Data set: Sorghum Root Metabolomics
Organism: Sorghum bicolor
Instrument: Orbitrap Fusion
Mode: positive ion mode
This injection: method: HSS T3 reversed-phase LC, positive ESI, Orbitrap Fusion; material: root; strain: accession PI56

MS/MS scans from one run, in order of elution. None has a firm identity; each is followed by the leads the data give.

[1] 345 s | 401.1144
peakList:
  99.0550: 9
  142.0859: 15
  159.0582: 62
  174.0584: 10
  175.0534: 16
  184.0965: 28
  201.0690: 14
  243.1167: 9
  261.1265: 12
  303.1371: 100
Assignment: The ion is C13H26N2O8PS+. Estimated probability 1.00.
Peak assignments: 99.0550: C4H7N2O+; 142.0859: C7H12NO2+; 159.0582: C6H11N2OS+; 175.0534: C6H11N2O2S+; 184.0965: C9H14NO3+; 261.1265: C11H21N2O3S+

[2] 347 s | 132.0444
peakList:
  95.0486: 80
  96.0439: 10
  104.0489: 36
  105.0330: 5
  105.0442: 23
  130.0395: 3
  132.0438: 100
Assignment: Best ion formula, uncertain: C8H6NO+. Possibly formed in the source.

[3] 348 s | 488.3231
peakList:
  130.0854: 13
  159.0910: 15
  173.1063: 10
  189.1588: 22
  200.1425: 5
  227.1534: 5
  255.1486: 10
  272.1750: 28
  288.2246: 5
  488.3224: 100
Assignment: Low-mass fragments fit 173.1063 C11H13N2+, 159.0910 C10H11N2+, 130.0854 C6H12NO2+. Possible markers: 159.0910 (tryptophan immonium). Ranked ion formulas (unconfirmed): C26H42N5O4+ (score 0.23, explains 75%). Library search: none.

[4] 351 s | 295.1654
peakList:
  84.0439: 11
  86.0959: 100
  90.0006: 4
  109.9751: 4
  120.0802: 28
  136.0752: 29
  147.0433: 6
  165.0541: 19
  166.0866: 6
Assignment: [M+H]+ of C15H22N2O4; a weak lead is H-Leu-Tyr-OH, CC(C)CC(N)C(=O)NC(Cc1ccc(O)cc1)C(=O)O or something close to it. Class: Carboxylic acids and derivatives. Estimated probability 0.54.
Peak assignments: 84.0439: C4H6NO+; 86.0959: C5H12N+; 120.0802: C8H10N+; 136.0752: C8H10NO+; 147.0433: C9H7O2+; 165.0541: C9H9O3+
Chance of each structure for C15H22N2O4 [M+H]+: 0.54 H-Leu-Tyr-OH, CC(C)CC(N)C(=O)NC(Cc1ccc(O)cc1)C(=O)O; 0.09 Ile-Tyr, CCC(C)C(N)C(=O)NC(Cc1ccc(O)cc1)C(=O)O; 0.37 none of these

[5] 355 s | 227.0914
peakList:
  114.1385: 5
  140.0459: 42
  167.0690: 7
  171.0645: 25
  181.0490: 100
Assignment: [M+H]+ of C11H14O5; a weak lead is COc1cc(C(=O)CCO)cc(OC)c1O or something close to it. Class: Organooxygen compounds. Estimated probability 0.52.
Peak assignments: 140.0459: C7H8O3+•; 167.0690: C9H11O3+ (loss of C2H4O2); 171.0645: C8H11O4+ (loss of C3H4O); 181.0490: C9H9O4+ (loss of C2H6O)
Chance of each structure for C11H14O5 [M+H]+: 0.30 COc1cc(C(=O)CCO)cc(OC)c1O; 0.04 3-hydroxy-1-(3-hydroxy-4,5-dimethoxyphenyl)propan-1-one, COc1cc(C(=O)CCO)cc(O)c1OC; 0.66 none of these

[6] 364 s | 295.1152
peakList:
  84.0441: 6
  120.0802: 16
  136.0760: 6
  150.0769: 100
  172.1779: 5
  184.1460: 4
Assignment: Best ion formula, uncertain: C11H15N6O4+. Estimated probability 0.56.
Peak assignments: 84.0441: C4H6NO+; 120.0802: C8H10N+; 136.0760: C8H10NO+; 150.0769: C6H8N5+
Chance of each structure for C11H14N6O4 [M+H]+: 0.17 CNc1ncnc2c1ncn2C1OC(C(=O)O)C(N)C1O; 0.04 CC(O)C(NC(=O)N(C)c1ncnc2nc[nH]c12)C(=O)O; 0.79 none of these

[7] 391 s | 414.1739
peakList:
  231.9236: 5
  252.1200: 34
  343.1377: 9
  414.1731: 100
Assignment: Likely formula C17H29NO9 ([M+Na]+, ion C17H29NNaO9+). A better scan would help confirm this. Estimated probability 0.74.
Peak assignments: 252.1200: C11H19NNaO4+; 343.1377: C16H23O8+ (loss of CH6NNaO); 414.1731: C17H29NNaO9+ (precursor)

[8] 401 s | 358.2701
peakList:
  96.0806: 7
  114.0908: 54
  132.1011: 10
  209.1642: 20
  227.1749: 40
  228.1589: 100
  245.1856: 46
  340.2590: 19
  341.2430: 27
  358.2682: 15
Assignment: Likely 6-[6-(6-aminohexanoylamino)hexanoylamino]hexanoic acid, NCCCCCC(=O)NCCCCCC(=O)NCCCCCC(=O)O (C18H35N3O4, [M+H]+). Estimated probability 0.71.
Peak assignments: 96.0806: C6H10N+; 114.0908: C6H12NO+ (*C(=O)CCCCCN); 132.1011: C6H14NO2+ (*NCCCCCC(=O)O); 209.1642: C12H21N2O+; 227.1749: C12H23N2O2+ (*C(=O)CCCCCNC(=O)CCCCCN); 228.1589: C12H22NO3+ (*CCCCCC(=O)NCCCCCC(=O)O); 245.1856: C12H25N2O3+ (*NCCCCCC(=O)NCCCCCC(=O)O); 341.2430: C18H33N2O4+ (loss of NH3); 358.2682: C18H36N3O4+ (precursor)
Chance of each structure for C18H35N3O4 [M+H]+: 0.71 6-[6-(6-aminohexanoylamino)hexanoylamino]hexanoic acid, NCCCCCC(=O)NCCCCCC(=O)NCCCCCC(=O)O; 0.29 none of these

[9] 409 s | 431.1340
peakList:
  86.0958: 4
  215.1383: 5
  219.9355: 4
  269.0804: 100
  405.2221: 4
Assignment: Best ion formula, uncertain: C22H23O9+. Estimated probability 0.73.
Peak assignments: 269.0804: C16H13O4+
Chance of each structure for C22H22O9 [M+H]+: 0.07 Ononin, COc1ccc(-c2coc3cc(OC4OC(CO)C(O)C(O)C4O)ccc3c2=O)cc1; 0.05 COc1ccc2c(=O)c(-c3ccc(OC4OC(CO)C(O)C(O)C4O)cc3)coc2c1; 0.04 COc1ccc(-c2cc(=O)oc3cc(OC4OC(CO)C(O)C(O)C4O)ccc23)cc1; 0.84 none of these

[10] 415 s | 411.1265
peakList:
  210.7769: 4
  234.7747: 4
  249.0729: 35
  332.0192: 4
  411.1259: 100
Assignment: Likely formula C17H24O10 ([M+Na]+, ion C17H24NaO10+). Estimated probability 0.79.
Peak assignments: 249.0729: C11H14NaO5+; 411.1259: C17H24NaO10+ (precursor)
Chance of each structure for C17H24O10 [M+Na]+: 0.30 Geniposide, COC(=O)C1=COC(OC2OC(CO)C(O)C(O)C2O)C2C(CO)=CCC12; 0.08 Verbenalin, COC(=O)C1=COC(OC2OC(CO)C(O)C(O)C2O)C2C(C)CC(=O)C12; 0.62 none of these

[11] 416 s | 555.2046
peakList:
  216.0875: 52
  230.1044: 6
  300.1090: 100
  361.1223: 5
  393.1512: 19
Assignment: No formula scored well. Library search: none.

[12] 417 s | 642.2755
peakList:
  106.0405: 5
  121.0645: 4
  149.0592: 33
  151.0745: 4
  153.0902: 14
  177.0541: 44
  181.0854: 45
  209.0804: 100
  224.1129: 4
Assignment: Likely formula C30H40O14 ([M+NH4]+, ion C30H44NO14+). Estimated probability 0.90.
Peak assignments: 121.0645: C8H9O+; 149.0592: C9H9O2+; 151.0745: C9H11O2+; 153.0902: C9H13O2+; 177.0541: C10H9O3+; 181.0854: C10H13O3+; 209.0804: C11H13O4+

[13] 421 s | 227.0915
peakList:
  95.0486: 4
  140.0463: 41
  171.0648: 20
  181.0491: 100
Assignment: [M+H]+ of C11H14O5; a weak lead is COc1cc(C(=O)CCO)cc(OC)c1O or something close to it. Estimated probability 0.52.
Peak assignments: 95.0486: C6H7O+; 140.0463: C7H8O3+•; 171.0648: C8H11O4+ (loss of C3H4O); 181.0491: C9H9O4+ (loss of C2H6O)
Chance of each structure for C11H14O5 [M+H]+: 0.33 COc1cc(C(=O)CCO)cc(OC)c1O; 0.04 3-hydroxy-1-(3-hydroxy-4,5-dimethoxyphenyl)propan-1-one, COc1cc(C(=O)CCO)cc(O)c1OC; 0.63 none of these

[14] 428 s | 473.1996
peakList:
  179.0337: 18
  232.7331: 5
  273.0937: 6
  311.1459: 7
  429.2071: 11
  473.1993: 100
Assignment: Likely formula C20H34O11 ([M+Na]+, ion C20H34NaO11+). Estimated probability 0.74.
Peak assignments: 179.0337: C9H7O4+; 273.0937: C10H18NaO7+; 311.1459: C14H24NaO6+; 429.2071: C19H34NaO9+ (loss of CO2); 473.1993: C20H34NaO11+ (precursor)

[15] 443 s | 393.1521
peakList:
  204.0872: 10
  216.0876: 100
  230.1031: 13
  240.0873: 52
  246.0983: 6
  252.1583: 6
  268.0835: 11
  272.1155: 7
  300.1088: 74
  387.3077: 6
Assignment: [M+H]+ of C16H20N6O6; best candidate, uncertain: COC(=O)NC(C(=O)OC)C(O)Cc1c(C)nc2n(C)c3nc[nH]c3c(=O)n12. Estimated probability 0.66.
Peak assignments: 204.0872: C9H10N5O+; 216.0876: C10H10N5O+; 230.1031: C11H12N5O+; 240.0873: C12H10N5O+; 246.0983: C11H12N5O2+
Chance of each structure for C16H20N6O6 [M+H]+: 0.66 COC(=O)NC(C(=O)OC)C(O)Cc1c(C)nc2n(C)c3nc[nH]c3c(=O)n12; 0.03 COC(=O)NC(CC(O)c1c(C)nc2n(C)c3nc[nH]c3c(=O)n12)C(=O)OC (in silico); 0.31 none of these

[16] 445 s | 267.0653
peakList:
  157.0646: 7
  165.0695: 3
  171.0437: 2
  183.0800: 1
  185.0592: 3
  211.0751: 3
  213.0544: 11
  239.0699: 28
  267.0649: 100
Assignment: Likely formula C16H10O4 ([M+H]+, ion C16H11O4+). Estimated probability 0.72.
Peak assignments: 165.0695: C13H9+; 171.0437: C11H7O2+ (loss of C5H4O2); 183.0800: C13H11O+ (loss of C3O3); 185.0592: C12H9O2+ (loss of C4H2O2); 211.0751: C14H11O2+ (loss of C2O2); 213.0544: C13H9O3+ (loss of C3H2O); 239.0699: C15H11O3+ (loss of CO); 267.0649: C16H11O4+ (precursor)

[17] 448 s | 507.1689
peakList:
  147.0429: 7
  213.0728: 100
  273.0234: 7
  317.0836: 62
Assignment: Best ion formula, uncertain: C19H32NaO14+. Estimated probability 0.78.
Peak assignments: 147.0429: C9H7O2+; 213.0728: C8H14NaO5+; 273.0234: C10H9O9+; 317.0836: C11H18NaO9+

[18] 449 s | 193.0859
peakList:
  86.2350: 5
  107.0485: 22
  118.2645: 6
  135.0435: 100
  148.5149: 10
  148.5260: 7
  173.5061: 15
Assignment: The ion is C11H13O3+. Estimated probability 1.00.
Peak assignments: 107.0485: C7H7O+ (loss of C4H6O2); 135.0435: C8H7O2+ (loss of C3H6O)
Chance of each structure for C11H12O3 [M+H]+: 0.31 Piperonyl acetone, CC(=O)CCc1ccc2c(c1)OCO2; 0.04 2,2-dimethyl-4H-1,3-benzodioxine-6-carbaldehyde, CC1(C)OCc2cc(C=O)ccc2O1; 0.65 none of these

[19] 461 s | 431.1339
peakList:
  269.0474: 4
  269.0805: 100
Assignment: Likely formula C22H22O9 ([M+H]+, ion C22H23O9+). Estimated probability 0.86.
Peak assignments: 269.0805: C16H13O4+
Chance of each structure for C22H22O9 [M+H]+: 0.30 Ononin, COc1ccc(-c2coc3cc(OC4OC(CO)C(O)C(O)C4O)ccc3c2=O)cc1; 0.03 COc1ccc(-c2cc(=O)oc3cc(OC4OC(CO)C(O)C(O)C4O)ccc23)cc1; 0.67 none of these

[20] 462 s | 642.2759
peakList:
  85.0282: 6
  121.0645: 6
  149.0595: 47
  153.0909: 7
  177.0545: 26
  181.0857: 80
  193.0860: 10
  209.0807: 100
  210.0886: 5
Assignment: Likely formula C30H40O14 ([M+NH4]+, ion C30H44NO14+). Estimated probability 0.88.
Peak assignments: 85.0282: C4H5O2+; 121.0645: C8H9O+; 149.0595: C9H9O2+; 153.0909: C9H13O2+; 177.0545: C10H9O3+; 181.0857: C10H13O3+; 193.0860: C11H13O3+; 209.0807: C11H13O4+

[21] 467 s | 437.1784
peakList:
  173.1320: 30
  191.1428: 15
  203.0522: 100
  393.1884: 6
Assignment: Likely formula C20H30O9 ([M+Na]+, ion C20H30NaO9+). Estimated probability 0.85.
Peak assignments: 173.1320: C13H17+; 191.1428: C13H19O+; 203.0522: C6H12NaO6+

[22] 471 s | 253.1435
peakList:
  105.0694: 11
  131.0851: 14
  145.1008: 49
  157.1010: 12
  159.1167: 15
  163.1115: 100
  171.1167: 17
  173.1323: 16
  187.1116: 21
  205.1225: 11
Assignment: Likely formula C14H20O4 ([M+H]+, ion C14H21O4+). Estimated probability 0.77.
Peak assignments: 105.0694: C8H9+; 131.0851: C10H11+; 145.1008: C11H13+; 157.1010: C12H13+ (loss of C2H8O4); 159.1167: C12H15+ (loss of C2H6O4); 163.1115: C11H15O+ (loss of C3H6O3); 171.1167: C13H15+ (loss of CH6O4); 173.1323: C13H17+ (loss of CH4O4); 187.1116: C13H15O+ (loss of CH6O3)

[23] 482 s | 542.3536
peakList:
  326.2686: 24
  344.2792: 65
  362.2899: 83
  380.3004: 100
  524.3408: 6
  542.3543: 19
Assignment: The ion is C25H52NO11+.

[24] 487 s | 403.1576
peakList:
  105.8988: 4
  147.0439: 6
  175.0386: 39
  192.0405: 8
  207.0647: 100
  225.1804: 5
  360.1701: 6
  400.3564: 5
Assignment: Likely formula C16H28O10 ([M+Na]+, ion C16H28NaO10+). A better scan would help confirm this. Estimated probability 0.92.
Peak assignments: 147.0439: C9H7O2+; 175.0386: C10H7O3+; 207.0647: C11H11O4+

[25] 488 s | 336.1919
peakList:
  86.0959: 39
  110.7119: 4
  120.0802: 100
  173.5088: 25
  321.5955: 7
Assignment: Likely formula C17H25N3O4 ([M+H]+, ion C17H26N3O4+). A better scan would help confirm this. Estimated probability 0.76.
Peak assignments: 86.0959: C5H12N+; 120.0802: C8H10N+
Chance of each structure for C17H25N3O4 [M+H]+: 0.13 Leu-Phe-Gly, CC(C)CC(N)C(=O)NC(Cc1ccccc1)C(=O)NCC(=O)O; 0.05 Gly-Leu-Phe, CC(C)CC(NC(=O)CN)C(=O)NC(Cc1ccccc1)C(=O)O; 0.05 Phe-Leu-Gly, CC(C)CC(NC(=O)C(N)Cc1ccccc1)C(=O)NCC(=O)O; 0.04 Ile-Phe-Gly, CCC(C)C(N)C(=O)NC(Cc1ccccc1)C(=O)NCC(=O)O; 0.04 Phe-Ile-Gly, CCC(C)C(NC(=O)C(N)Cc1ccccc1)C(=O)NCC(=O)O; 0.69 none of these

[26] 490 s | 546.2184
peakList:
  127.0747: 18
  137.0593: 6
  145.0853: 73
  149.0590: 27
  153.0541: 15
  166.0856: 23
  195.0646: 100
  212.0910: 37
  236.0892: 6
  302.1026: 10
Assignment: Likely formula C24H35NO13 ([M+H]+, ion C24H36NO13+). Estimated probability 0.80.
Peak assignments: 127.0747: C7H11O2+; 137.0593: C8H9O2+; 145.0853: C7H13O3+; 149.0590: C9H9O2+; 153.0541: C8H9O3+; 166.0856: C9H12NO2+; 195.0646: C10H11O4+; 212.0910: C10H14NO4+

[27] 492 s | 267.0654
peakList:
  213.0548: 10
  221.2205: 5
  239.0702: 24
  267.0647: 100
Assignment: The ion is C16H11O4+. A better scan would help confirm this. Estimated probability 0.98.
Peak assignments: 239.0702: C15H11O3+ (loss of CO); 267.0647: C16H11O4+ (precursor)

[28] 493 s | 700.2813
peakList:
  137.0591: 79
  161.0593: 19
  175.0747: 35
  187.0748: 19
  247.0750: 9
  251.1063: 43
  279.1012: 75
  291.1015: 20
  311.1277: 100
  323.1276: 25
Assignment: The ion is C32H46NO16+. Estimated probability 1.00.
Peak assignments: 137.0591: C8H9O2+; 161.0593: C10H9O2+; 175.0747: C11H11O2+; 187.0748: C12H11O2+; 247.0750: C17H11O2+; 251.1063: C17H15O2+; 279.1012: C18H15O3+

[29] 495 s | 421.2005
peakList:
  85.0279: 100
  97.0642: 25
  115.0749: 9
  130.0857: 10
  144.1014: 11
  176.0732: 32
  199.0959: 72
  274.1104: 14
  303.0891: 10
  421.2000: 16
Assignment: Likely formula C18H32N2O7S ([M+H]+, ion C18H33N2O7S+). Estimated probability 0.88.
Peak assignments: 85.0279: C4H5O2+; 97.0642: C6H9O+; 115.0749: C6H11O2+; 130.0857: C6H12NO2+; 144.1014: C7H14NO2+; 176.0732: C7H14NO2S+; 199.0959: C10H15O4+; 274.1104: C12H20NO4S+; 303.0891: C13H19O6S+; 421.2000: C18H33N2O7S+ (precursor)
Chance of each structure for C18H32N2O7S [M+H]+: 0.18 CCCC(CC(=O)OC(CC(=O)[O-])C[N+](C)(C)C)SCC(NC(C)=O)C(=O)O (in silico); 0.82 none of these

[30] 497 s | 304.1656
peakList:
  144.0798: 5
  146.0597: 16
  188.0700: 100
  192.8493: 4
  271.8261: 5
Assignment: [M+H]+ of C16H21N3O3; a weak lead is Val-trp, CC(C)C(N)C(=O)NC(Cc1c[nH]c2ccccc12)C(=O)O or something close to it. Estimated probability 0.53.
Peak assignments: 144.0798: C10H10N+; 146.0597: C9H8NO+; 188.0700: C11H10NO2+
Chance of each structure for C16H21N3O3 [M+H]+: 0.28 Val-trp, CC(C)C(N)C(=O)NC(Cc1c[nH]c2ccccc12)C(=O)O; 0.04 2-(2-aminopentanoylamino)-3-(1H-indol-3-yl)propanoic acid, CCCC(N)C(=O)NC(Cc1c[nH]c2ccccc12)C(=O)O; 0.68 none of these
